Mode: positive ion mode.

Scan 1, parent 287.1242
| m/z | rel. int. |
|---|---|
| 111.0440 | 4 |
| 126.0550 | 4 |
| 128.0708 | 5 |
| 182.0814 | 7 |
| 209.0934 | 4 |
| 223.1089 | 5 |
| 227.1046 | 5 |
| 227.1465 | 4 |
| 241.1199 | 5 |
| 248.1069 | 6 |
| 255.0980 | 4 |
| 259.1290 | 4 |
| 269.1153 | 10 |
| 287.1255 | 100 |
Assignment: Precursor loses CO to 259.1290, CH4O to 255.0980, CH2O2 to 241.1199, CH2O2 + H2O to 223.1089. Small ions: 128.0708 C6H10NO2+, 126.0550 C6H8NO2+, 111.0440 C6H7O2+. No formula scored well. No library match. tR 53 s.

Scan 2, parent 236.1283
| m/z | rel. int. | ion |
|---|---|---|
| 124.0759 | 1 | C7H10NO+ |
| 126.0550 | 1 | C6H8NO2+ |
| 146.0965 | 1 | C10H12N+ |
| 162.0916 | 1 | C10H12NO+ |
| 172.1123 | 1 | C12H14N+ |
| 174.1274 | 1 | C12H16N+ |
| 176.1069 | 4 | C11H14NO+ |
| 178.0862 | 1 | C10H12NO2+ |
| 190.0849 | 2 |  |
| 190.1227 | 2 | C12H16NO+ |
| 192.1014 | 2 | C11H14NO2+ |
| 218.0811 | 2 |  |
| 218.1176 | 6 | C13H16NO2+ |
| 236.1281 | 100 | C13H18NO3+ (precursor) |
Assignment: C13H18NO3+; most likely C13H17NO3 as [M+H]+. No structure assigned. tR 64 s.
Chance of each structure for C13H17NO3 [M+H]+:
Virosine B, O=C1C=C2CC3C(O)CC2(O1)C1CCCCN31 (0.17)
O=C1C=C2CC(O)C3CC2(O1)C1CCCCN31 (0.04)
O=C1C=C2C(O)CC3CC2(O1)C1CCCCN31 (0.03)
not listed (0.76)

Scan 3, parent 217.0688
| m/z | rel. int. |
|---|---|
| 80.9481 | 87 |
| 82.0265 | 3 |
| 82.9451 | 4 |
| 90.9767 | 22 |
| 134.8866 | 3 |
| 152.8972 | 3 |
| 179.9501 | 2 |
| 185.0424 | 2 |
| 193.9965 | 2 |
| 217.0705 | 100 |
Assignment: Likely inorganic or metal-containing ion. tR 41 s.

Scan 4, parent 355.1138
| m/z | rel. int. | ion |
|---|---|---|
| 247.1083 | 12 | C13H15N2O3+ |
| 248.0919 | 9 | C13H14NO4+ |
| 275.1052 | 16 |  |
| 291.0966 | 28 |  |
| 292.0826 | 12 | C14H14NO6+ |
| 293.1137 | 14 | C14H17N2O5+ |
| 309.1078 | 24 | C14H17N2O6+ |
| 319.0917 | 33 | C15H15N2O6+ |
| 319.1292 | 11 |  |
| 337.1033 | 86 | C15H17N2O7+ |
| 337.1411 | 27 |  |
| 338.0882 | 17 | C15H16NO8+ |
| 338.1278 | 9 |  |
| 355.1134 | 100 | C15H19N2O8+ (precursor) |
Assignment: C15H19N2O8+; most likely C15H18N2O8 as [M+H]+. No structure assigned. tR 64 s.

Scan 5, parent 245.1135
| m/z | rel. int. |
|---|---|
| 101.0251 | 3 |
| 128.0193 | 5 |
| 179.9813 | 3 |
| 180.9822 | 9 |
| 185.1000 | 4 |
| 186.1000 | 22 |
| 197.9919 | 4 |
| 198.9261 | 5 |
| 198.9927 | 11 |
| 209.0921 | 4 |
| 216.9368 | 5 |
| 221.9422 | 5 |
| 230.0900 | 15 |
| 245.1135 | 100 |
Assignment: Composition C10H17N2O5+; not identified further. This scan alone may not settle the call. tR 47 s.

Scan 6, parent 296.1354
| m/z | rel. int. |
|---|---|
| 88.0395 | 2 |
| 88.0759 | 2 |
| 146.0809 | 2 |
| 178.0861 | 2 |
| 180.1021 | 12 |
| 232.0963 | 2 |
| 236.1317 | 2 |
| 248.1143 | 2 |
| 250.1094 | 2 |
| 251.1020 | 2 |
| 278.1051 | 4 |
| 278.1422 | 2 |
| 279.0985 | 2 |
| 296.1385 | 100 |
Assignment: Small ions: 146.0809 C6H12NO3+, 88.0759 C4H10NO+, 88.0395 C3H6NO2+. No formula scored well. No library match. tR 69 s.

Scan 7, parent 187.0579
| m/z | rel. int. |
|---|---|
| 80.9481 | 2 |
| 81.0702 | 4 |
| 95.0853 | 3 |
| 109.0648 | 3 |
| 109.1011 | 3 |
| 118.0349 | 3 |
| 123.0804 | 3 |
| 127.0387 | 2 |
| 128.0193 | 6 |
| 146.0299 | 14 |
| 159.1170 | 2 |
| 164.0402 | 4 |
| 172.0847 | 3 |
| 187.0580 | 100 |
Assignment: Ion formula probably C6H12NaO5+. This scan alone may not settle the call. tR 50 s.

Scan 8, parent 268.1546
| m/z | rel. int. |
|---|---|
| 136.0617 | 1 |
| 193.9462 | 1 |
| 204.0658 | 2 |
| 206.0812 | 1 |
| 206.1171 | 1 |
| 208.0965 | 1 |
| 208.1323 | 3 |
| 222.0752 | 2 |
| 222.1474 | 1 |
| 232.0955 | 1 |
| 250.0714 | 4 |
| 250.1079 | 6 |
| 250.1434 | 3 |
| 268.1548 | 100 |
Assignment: Composition C14H22NO4+; not identified further. This ion alone may not settle the call. tR 65 s.

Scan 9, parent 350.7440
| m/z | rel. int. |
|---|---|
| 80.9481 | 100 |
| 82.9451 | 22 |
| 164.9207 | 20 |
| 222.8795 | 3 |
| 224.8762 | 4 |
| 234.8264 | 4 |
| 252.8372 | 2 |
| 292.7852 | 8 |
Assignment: Likely inorganic or metal-containing ion. tR 43 s.

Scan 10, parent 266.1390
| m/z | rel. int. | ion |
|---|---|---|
| 101.0596 | 2 | C5H9O2+ |
| 103.0391 | 7 | C4H7O3+ |
| 116.0709 | 2 | C5H10NO2+ |
| 147.0654 | 2 | C6H11O4+ |
| 178.0858 | 3 | C10H12NO2+ |
| 202.0857 | 2 | C12H12NO2+ |
| 204.1020 | 2 | C12H14NO2+ |
| 206.1166 | 3 |  |
| 220.0963 | 3 | C12H14NO3+ |
| 220.1314 | 2 |  |
| 248.0538 | 2 |  |
| 248.0902 | 10 |  |
| 248.1283 | 3 | C14H18NO3+ |
| 266.1391 | 100 | C14H20NO4+ (precursor) |
Assignment: Ion formula probably C14H20NO4+. tR 58 s.

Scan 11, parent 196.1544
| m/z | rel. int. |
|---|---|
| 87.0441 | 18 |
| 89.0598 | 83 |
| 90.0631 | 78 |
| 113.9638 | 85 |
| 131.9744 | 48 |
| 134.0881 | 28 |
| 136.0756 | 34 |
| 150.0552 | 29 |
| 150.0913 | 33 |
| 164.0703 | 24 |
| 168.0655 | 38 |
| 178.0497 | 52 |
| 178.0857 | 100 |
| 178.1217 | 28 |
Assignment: Composition C8H22NO4+; not identified further. This ion alone may not settle the call. tR 59 s.

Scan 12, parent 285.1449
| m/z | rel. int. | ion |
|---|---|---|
| 138.0548 | 1 | C7H8NO2+ |
| 195.1132 | 1 | C10H15N2O2+ |
| 197.0923 | 11 | C9H13N2O3+ |
| 224.1158 | 4 | C11H16N2O3+• |
| 225.1235 | 6 | C11H17N2O3+ (*N=C1CC(O)(CO)CC(NC=CC)=C1OC) |
| 226.1307 | 3 | C11H18N2O3+• |
| 239.1026 | 9 | C11H15N2O4+ |
| 239.1392 | 6 | C12H19N2O3+ |
| 252.1107 | 9 | C12H16N2O4+• |
| 253.1183 | 2 | C12H17N2O4+ |
| 267.0975 | 2 |  |
| 267.1348 | 2 | C13H19N2O4+ |
| 270.1214 | 13 | C12H18N2O5+• |
| 285.1448 | 100 | C13H21N2O5+ (precursor) |
Assignment: Likely Palythene, CC=CNC1=C(OC)C(=NCC(=O)O)CC(O)(CO)C1 (C13H20N2O5, [M+H]+). Class: Carboxylic acids and derivatives. tR 55 s.
Chance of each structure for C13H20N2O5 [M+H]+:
Palythene, CC=CNC1=C(OC)C(=NCC(=O)O)CC(O)(CO)C1 (0.75)
not listed (0.25)

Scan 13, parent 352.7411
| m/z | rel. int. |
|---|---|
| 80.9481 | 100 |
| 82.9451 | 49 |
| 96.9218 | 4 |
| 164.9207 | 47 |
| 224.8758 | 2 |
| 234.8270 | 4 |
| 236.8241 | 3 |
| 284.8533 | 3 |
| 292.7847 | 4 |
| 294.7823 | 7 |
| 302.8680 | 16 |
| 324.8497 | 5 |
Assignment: Likely inorganic or metal-containing ion. tR 44 s.

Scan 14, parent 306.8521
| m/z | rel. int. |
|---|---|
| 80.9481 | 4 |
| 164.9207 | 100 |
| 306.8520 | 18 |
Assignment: Likely inorganic or metal-containing ion. tR 47 s.

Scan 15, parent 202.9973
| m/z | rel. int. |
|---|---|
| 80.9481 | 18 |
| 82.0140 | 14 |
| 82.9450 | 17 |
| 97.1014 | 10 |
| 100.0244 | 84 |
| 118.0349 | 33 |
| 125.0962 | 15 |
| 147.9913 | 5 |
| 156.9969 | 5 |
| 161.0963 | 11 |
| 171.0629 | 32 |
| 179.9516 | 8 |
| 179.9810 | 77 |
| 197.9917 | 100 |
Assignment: No formula scored well. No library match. tR 45 s.

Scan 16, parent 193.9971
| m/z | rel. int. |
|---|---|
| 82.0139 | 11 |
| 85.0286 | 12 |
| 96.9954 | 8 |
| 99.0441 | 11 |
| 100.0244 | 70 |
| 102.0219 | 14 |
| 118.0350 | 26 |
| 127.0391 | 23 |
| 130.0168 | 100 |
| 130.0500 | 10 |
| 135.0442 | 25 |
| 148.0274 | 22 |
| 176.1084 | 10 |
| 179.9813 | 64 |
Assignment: Small ions: 127.0391 C6H7O3+. No formula scored well. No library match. tR 51 s.

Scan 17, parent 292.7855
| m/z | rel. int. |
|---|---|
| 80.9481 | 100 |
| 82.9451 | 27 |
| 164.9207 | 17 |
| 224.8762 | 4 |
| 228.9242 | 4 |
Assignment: Likely inorganic or metal-containing ion. tR 41 s.

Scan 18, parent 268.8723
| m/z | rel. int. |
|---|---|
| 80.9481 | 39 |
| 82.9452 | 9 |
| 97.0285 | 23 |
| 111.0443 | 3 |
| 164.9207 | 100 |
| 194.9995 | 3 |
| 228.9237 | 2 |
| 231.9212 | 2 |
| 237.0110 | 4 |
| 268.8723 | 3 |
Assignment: Likely inorganic or metal-containing ion. tR 46 s.

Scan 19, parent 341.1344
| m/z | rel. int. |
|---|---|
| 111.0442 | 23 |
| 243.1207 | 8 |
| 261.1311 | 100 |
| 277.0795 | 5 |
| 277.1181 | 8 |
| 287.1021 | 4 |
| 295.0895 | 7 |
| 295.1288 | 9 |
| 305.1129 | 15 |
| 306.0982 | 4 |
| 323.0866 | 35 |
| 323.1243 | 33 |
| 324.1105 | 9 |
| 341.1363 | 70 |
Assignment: Composition C15H21N2O7+; not identified further. This ion alone may not settle the call. tR 72 s.

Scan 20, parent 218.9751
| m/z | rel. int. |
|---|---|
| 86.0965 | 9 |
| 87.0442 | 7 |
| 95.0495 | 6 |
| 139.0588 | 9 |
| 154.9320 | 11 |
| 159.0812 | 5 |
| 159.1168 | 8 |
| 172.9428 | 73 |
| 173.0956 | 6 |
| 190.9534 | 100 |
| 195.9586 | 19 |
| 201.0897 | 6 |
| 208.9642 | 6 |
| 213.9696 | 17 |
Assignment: Likely inorganic or metal-containing ion. tR 52 s.

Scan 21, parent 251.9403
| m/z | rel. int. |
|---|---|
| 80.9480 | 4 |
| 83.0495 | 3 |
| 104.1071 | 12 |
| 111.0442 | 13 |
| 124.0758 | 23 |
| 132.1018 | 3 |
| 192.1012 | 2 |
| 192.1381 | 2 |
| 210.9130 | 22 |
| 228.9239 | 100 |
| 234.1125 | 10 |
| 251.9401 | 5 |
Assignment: Likely inorganic or metal-containing ion. tR 46 s.

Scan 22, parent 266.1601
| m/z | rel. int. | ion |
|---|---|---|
| 75.0441 | 2 | C3H7O2+ |
| 101.0598 | 3 | C5H9O2+ |
| 103.0391 | 14 | C4H7O3+ |
| 104.1069 | 1 |  |
| 147.0652 | 3 | C6H11O4+ |
| 164.9206 | 6 |  |
| 175.0606 | 2 |  |
| 210.9274 | 1 |  |
| 219.9846 | 1 |  |
| 228.9381 | 4 |  |
| 242.9505 | 1 |  |
| 243.0301 | 2 |  |
| 248.1294 | 1 |  |
| 266.1605 | 100 | C11H24NO6+ (precursor) |
Assignment: Ion formula probably C11H24NO6+. This spectrum alone may not be enough to confirm it. tR 48 s.

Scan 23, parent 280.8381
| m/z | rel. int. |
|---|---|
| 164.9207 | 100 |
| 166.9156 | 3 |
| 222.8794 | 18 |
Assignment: Likely inorganic or metal-containing ion. tR 45 s.

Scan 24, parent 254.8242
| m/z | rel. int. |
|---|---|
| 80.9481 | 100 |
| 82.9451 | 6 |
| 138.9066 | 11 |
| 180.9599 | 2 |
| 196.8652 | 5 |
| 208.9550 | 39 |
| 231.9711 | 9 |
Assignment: Likely inorganic or metal-containing ion. tR 40 s.

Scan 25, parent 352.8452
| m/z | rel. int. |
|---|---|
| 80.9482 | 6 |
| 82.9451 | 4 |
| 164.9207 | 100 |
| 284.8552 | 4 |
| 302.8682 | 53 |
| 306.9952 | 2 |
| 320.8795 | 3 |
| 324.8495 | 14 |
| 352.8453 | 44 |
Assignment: Likely inorganic or metal-containing ion. tR 49 s.

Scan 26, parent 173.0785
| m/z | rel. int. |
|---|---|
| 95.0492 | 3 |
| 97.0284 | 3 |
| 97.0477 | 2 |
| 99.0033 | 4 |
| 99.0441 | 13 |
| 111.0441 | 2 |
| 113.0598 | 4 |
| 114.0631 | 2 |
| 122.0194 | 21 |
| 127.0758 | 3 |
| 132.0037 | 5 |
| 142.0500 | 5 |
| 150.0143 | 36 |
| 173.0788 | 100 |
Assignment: Ion formula probably C6H14NaO4+. tR 69 s.

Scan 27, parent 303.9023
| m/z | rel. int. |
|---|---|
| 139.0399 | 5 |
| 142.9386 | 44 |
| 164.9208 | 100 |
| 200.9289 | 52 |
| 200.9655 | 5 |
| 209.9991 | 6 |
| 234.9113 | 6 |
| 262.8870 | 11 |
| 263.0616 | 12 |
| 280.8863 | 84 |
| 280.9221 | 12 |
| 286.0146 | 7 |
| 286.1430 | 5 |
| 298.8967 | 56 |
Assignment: Likely inorganic or metal-containing ion. tR 50 s.

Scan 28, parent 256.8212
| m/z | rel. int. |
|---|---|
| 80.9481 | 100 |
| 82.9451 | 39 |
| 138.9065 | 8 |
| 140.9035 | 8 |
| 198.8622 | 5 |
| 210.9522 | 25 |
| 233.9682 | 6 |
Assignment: Likely inorganic or metal-containing ion. tR 40 s.

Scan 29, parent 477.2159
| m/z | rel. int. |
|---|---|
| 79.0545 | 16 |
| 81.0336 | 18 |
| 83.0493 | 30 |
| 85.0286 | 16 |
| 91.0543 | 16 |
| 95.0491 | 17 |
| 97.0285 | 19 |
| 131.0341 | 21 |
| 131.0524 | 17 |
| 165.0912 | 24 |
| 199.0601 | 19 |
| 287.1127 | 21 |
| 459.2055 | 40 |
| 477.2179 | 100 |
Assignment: Precursor loses H2O to 459.2055. Small ions: 165.0912 C10H13O2+, 131.0341 C5H7O4+, 97.0285 C5H5O2+, 95.0491 C6H7O+, 91.0543 C7H7+, 85.0286 C4H5O2+, 83.0493 C5H7O+, 81.0336 C5H5O+, 79.0545 C6H7+. Candidate ion formulas, none certain: C22H37O9S+ (100% of fragment height). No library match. tR 60 s.

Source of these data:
Source given for the study: environmental samples
Mass spectrometer: Q Exactive
Preparation in this study: Water and aerosol filter extracts cleaned up by PPL solid-phase extraction, analysed by non-targeted LC-MS/MS on a Q Exactive.
Material: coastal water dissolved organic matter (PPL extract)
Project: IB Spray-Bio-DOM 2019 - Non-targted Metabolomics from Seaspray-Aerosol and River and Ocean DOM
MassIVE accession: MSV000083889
